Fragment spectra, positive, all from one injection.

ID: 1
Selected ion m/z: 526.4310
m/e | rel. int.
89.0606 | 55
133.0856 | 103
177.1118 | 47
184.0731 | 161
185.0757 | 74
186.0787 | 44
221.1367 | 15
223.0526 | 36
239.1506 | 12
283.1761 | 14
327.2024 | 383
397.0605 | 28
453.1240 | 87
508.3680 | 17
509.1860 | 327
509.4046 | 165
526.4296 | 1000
Mass differences fit NH3 to 509.4046. By mass alone: 89.0606 C4H9O2+. No confident formula. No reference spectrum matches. Elutes at 124 s.

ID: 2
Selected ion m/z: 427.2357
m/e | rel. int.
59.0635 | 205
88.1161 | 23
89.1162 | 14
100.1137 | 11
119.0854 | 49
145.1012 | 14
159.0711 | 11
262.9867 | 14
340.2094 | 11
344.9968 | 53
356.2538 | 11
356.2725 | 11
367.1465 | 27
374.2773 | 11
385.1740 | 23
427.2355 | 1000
By mass alone: 145.1012 C11H13+, 119.0854 C9H11+. No confident formula. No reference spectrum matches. Elutes at 62 s.

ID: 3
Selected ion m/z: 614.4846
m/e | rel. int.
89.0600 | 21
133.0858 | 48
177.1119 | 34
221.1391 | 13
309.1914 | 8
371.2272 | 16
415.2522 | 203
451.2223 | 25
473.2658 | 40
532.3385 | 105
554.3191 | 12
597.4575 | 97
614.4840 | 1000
Likely formula C31H64O10 ([M+NH4]+, ion C31H68NO10+). Elutes at 119 s.
Peak formulas, by exact mass: 89.0600 C4H9O2+; 133.0858 C6H13O3+; 177.1119 C8H17O4+; 221.1391 C10H21O5+; 309.1914 C14H29O7+; 371.2272 C16H35O9+; 415.2522 C18H39O10+; 597.4575 C31H65O10+ (loss of NH3); 614.4840 C31H68NO10+ (precursor)
Structure candidates for C31H64O10 [M+NH4]+, most likely first: CCCCCCCCCCCCCOCCOCCOCCOCCOCCOCCOCCOCCOCCO (17%); CC(C)CCCCCCCCCCOCCOCCOCCOCCOCCOCCOCCOCCOCCO (7%); CCCCCCCCCCCC(C)OCCOCCOCCOCCOCCOCCOCCOCCOCCO (in silico) (6%); other (70%)

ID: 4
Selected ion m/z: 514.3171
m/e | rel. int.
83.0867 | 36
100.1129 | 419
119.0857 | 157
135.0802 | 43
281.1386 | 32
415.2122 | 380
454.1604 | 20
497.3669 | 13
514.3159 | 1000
Candidate ion formulas, none certain: C30H44NO6+ (76% of fragment height). Assuming C30H44NO6+: peaks explained: 415.2122 C24H31O6+, 281.1386 C15H21O5+, 135.0802 C9H11O+, 119.0857 C9H11+, 100.1129 C6H14N+. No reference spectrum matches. Elutes at 50 s.

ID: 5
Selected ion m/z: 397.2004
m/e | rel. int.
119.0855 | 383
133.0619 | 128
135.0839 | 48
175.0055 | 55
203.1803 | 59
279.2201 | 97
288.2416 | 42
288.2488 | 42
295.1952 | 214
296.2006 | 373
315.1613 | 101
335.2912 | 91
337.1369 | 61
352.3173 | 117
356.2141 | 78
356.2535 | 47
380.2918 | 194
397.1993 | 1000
Best ion formula, uncertain: C24H29O5+. This scan alone may not settle the call. Elutes at 133 s.

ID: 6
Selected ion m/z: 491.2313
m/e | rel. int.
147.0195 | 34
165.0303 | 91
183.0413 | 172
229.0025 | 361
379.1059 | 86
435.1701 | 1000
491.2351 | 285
Best ion formula, uncertain: C23H41O7P2+. Elutes at 105 s.
Peak formulas, by exact mass: 165.0303 C5H10O4P+; 229.0025 C5H11O6P2+; 379.1059 C15H25O7P2+; 435.1701 C19H33O7P2+ (loss of C4H8); 491.2351 C23H41O7P2+ (precursor)

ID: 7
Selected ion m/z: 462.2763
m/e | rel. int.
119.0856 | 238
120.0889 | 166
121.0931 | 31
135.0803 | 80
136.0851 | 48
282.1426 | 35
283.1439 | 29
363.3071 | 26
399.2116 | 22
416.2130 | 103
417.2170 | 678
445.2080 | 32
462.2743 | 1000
Mass differences fit C2H7N to 417.2170. By mass alone: 119.0856 C9H11+. No confident formula. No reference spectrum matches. Elutes at 45 s.

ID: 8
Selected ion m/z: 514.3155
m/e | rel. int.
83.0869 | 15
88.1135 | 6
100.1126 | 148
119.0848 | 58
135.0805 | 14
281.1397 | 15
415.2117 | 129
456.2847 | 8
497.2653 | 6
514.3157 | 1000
By mass alone: 100.1126 C6H14N+. Candidate ion formulas, none certain: C30H44NO6+ (82% of fragment height); C23H49NO9P+ (82% of fragment height). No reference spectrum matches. Elutes at 60 s.

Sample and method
Organism or sample type: Rattus norvegicus
Method: RP LC-QTOF
Strain: high responder to training (HRT)
Time: 106 week of age
Material: plasma
Sex: Female
Treatment: 8 weeks exercise training
Dataset: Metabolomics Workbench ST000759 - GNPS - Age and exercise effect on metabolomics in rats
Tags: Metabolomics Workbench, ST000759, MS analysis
